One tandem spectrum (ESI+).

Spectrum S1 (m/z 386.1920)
70.065|100 "C4H8N+"
71.068|5
84.081|4 "C5H10N+"
86.097|5 "C5H12N+"
115.087|7 "C5H11N2O+"
127.087|20 "C6H11N2O+"
143.082|5 "C6H11N2O2+"
155.081|14 "C7H11N2O2+"
175.120|5
187.108|27 "C8H15N2O3+"
244.129|6 "C10H18N3O4+"
What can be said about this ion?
Tentative composition C17H28N3O7+. This spectrum alone may not be enough to confirm it. The spectrum may be mixed. Observed at 9.4 min. Collision energy 50.

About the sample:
Species: Escherichia coli
MS platform: Thermo Orbitrap Exploris 240
Sample: time: 0 h; dose: 4x MIC; material: culture supernatant; strain: clinical isolate
Project: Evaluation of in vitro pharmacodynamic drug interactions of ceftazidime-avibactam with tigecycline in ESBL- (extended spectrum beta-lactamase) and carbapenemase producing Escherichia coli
